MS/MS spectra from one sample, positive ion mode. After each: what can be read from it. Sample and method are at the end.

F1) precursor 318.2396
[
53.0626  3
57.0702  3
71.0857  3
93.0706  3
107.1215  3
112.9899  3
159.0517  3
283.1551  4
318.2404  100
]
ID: The ion is C18H33NNaO2+. Another ion of the same compound would help confirm this. RT = 369 s

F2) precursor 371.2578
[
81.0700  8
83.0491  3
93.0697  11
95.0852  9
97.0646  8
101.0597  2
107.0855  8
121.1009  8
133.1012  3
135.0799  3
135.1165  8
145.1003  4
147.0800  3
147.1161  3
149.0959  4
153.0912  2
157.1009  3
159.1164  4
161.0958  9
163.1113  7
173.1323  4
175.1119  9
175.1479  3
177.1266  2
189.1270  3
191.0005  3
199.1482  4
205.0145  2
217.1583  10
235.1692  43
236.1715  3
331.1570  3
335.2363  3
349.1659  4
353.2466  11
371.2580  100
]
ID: [M+H]+ of C24H34O3, probably 3-oxochola-4,6-dien-24-oate, CC(CCC(=O)O)C1CCC2C3C=CC4=CC(=O)CCC4(C)C3CCC12C. RT = 374 s.
Peaks:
m/z 371.2580 precursor
m/z 353.2466 C24H33O2+ (H2O lost)
m/z 335.2363 C24H31O+ (2 H2O lost)
m/z 235.1692 C15H23O2+
m/z 217.1583 C15H21O+
m/z 199.1482 C15H19+
m/z 189.1270 C13H17O+
m/z 177.1266 C12H17O+
m/z 175.1479 C13H19+
m/z 175.1119 C12H15O+
m/z 173.1323 C13H17+
m/z 163.1113 C11H15O+
m/z 161.0958 C11H13O+
m/z 159.1164 C12H15+
m/z 157.1009 C12H13+
m/z 153.0912 C9H13O2+
m/z 149.0959 C10H13O+
m/z 147.1161 C11H15+
m/z 147.0800 C10H11O+
m/z 145.1003 C11H13+
m/z 135.1165 C10H15+
m/z 135.0799 C9H11O+
m/z 133.1012 C10H13+
m/z 121.1009 C9H13+
m/z 107.0855 C8H11+
m/z 101.0597 C5H9O2+ (*C(C)CCC(=O)O)
m/z 97.0646 C6H9O+
m/z 95.0852 C7H11+
m/z 93.0697 C7H9+
m/z 83.0491 C5H7O+
m/z 81.0700 C6H9+
Candidates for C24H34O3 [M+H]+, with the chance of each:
3-oxochola-4,6-dien-24-oate, CC(CCC(=O)O)C1CCC2C3C=CC4=CC(=O)CCC4(C)C3CCC12C, p=85%
C=CCC1CC2=CC(=O)CCC2(C)C2CCC3(C)C(CC(=O)O)CCC3C12, p=3%
none of these, p=12%

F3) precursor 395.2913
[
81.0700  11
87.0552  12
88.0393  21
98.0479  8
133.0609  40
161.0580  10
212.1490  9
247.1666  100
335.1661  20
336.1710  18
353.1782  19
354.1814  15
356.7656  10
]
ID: Tentative composition C22H39N2O4+. A better scan would help confirm this. RT = 390 s

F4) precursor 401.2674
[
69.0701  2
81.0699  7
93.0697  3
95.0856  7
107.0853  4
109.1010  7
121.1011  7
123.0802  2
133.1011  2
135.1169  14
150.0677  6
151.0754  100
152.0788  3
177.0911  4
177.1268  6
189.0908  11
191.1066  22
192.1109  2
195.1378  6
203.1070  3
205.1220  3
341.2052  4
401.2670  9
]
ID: Likely formula C25H36O4 ([M+H]+, ion C25H37O4+). RT = 409 s.
Peaks:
m/z 401.2670 precursor
m/z 195.1378 C12H19O2+
m/z 191.1066 C12H15O2+
m/z 189.0908 C12H13O2+
m/z 177.1268 C12H17O+
m/z 151.0754 C9H11O2+
m/z 135.1169 C10H15+
m/z 121.1011 C9H13+
m/z 109.1010 C8H13+
m/z 95.0856 C7H11+
m/z 81.0699 C6H9+
Candidates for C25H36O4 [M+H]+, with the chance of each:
11'-carboxy-gamma-tocotrienol, CC(=CCCC1(C)CCc2cc(O)c(C)c(C)c2O1)CCC=C(C)CCC(=O)O, p=51%
CCCOC(=O)C(C)=CCCC(C)=CCCC1(C)CCc2cc(O)cc(C)c2O1, p=8%
none of these, p=41%

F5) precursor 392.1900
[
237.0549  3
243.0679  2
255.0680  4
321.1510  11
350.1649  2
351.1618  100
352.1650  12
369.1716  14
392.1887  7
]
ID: Formula candidates: C21H30NO4S+ 0.08. RT = 410 s

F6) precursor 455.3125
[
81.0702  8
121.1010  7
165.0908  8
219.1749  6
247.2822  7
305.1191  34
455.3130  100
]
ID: Tentative composition C27H44NaO4+. Another ion of the same compound would help confirm this. RT = 410 s

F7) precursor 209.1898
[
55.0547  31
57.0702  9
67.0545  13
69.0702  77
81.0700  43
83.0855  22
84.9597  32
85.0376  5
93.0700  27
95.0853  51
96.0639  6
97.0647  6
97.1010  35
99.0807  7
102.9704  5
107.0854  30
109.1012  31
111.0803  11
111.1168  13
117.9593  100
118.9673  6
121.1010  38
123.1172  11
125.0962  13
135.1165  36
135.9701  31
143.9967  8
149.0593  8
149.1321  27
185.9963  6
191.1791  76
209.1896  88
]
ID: The ion is C14H25O+. RT = 418 s.
Peaks:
m/z 209.1896 precursor
m/z 191.1791 C14H23+ (H2O lost)
m/z 149.1321 C11H17+ (C3H8O lost)
m/z 135.1165 C10H15+ (C4H10O lost)
m/z 125.0962 C8H13O+ (C6H12 lost)
m/z 123.1172 C9H15+ (C5H10O lost)
m/z 121.1010 C9H13+ (C5H12O lost)
m/z 111.1168 C8H15+ (C6H10O lost)
m/z 111.0803 C7H11O+ (C7H14 lost)
m/z 109.1012 C8H13+
m/z 107.0854 C8H11+
m/z 99.0807 C6H11O+
m/z 97.1010 C7H13+
m/z 97.0647 C6H9O+
m/z 95.0853 C7H11+
m/z 93.0700 C7H9+
m/z 83.0855 C6H11+
m/z 81.0700 C6H9+
m/z 69.0702 C5H9+
m/z 67.0545 C5H7+
m/z 57.0702 C4H9+
m/z 55.0547 C4H7+

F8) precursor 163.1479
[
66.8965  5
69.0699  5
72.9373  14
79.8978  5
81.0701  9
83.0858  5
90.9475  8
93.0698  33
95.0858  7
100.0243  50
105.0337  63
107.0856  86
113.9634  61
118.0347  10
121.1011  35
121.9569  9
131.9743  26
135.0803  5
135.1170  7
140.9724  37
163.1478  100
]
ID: Tentative composition C12H19+. RT = 425 s

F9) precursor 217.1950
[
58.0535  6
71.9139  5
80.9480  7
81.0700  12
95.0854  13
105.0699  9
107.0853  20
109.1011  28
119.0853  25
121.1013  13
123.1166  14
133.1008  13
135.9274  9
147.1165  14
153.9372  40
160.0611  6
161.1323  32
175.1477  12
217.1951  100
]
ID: The ion is C16H25+. RT = 429 s.
Peaks:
m/z 217.1951 precursor
m/z 175.1477 C13H19+ (C3H6 lost)
m/z 161.1323 C12H17+ (C4H8 lost)
m/z 147.1165 C11H15+ (C5H10 lost)
m/z 133.1008 C10H13+ (C6H12 lost)
m/z 123.1166 C9H15+ (C7H10 lost)
m/z 121.1013 C9H13+ (C7H12 lost)
m/z 119.0853 C9H11+ (C7H14 lost)
m/z 109.1011 C8H13+
m/z 107.0853 C8H11+
m/z 105.0699 C8H9+
m/z 95.0854 C7H11+
m/z 81.0700 C6H9+

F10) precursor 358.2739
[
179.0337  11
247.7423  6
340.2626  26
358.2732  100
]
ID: Tentative composition C23H36NO2+. RT = 443 s.
Peaks:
m/z 358.2732 precursor
m/z 340.2626 C23H34NO+ (H2O lost)

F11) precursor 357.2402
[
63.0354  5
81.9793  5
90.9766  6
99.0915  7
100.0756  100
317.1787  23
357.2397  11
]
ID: Fragments with one fitting formula: 100.0756 C5H10NO+, 99.0915 C5H11N2+. RT = 447 s

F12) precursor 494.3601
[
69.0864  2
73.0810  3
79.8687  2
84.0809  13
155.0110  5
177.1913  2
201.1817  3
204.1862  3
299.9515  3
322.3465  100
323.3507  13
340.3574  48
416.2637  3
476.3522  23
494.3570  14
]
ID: Probably LPE O-20:1, C25H52NO6P, as [M+H]+. RT = 460 s.
Peaks:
m/z 494.3570 precursor
m/z 340.3574 C22H46NO+
m/z 322.3465 C22H44N+
m/z 155.0110 C3H8O5P+
m/z 84.0809 C5H10N+

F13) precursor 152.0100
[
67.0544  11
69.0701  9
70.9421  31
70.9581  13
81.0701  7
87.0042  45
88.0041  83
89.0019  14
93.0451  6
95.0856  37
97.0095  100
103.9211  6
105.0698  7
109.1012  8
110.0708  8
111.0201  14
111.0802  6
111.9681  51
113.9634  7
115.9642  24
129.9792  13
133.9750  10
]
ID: No annotation. RT = 474 s

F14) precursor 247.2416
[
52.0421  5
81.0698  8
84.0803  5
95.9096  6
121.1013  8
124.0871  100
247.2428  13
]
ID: The ion is C18H31+. A better scan would help confirm this. Much of the strong signal is not assigned to this ion. RT = 479 s

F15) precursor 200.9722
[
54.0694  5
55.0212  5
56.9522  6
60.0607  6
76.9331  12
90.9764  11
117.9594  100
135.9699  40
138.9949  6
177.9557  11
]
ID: Likely inorganic or metal-containing ion. RT = 504 s

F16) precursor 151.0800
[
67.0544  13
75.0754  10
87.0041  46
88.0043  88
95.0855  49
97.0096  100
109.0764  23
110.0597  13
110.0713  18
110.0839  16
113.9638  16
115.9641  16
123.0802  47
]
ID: No confident match or formula. RT = 510 s

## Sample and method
Sample origin: Homo sapiens
MS platform: Q Exactive
Preparation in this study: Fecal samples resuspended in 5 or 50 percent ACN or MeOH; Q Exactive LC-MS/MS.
Material: feces
Extract: 5% methanol
Data set: Fecal characterization test dataset
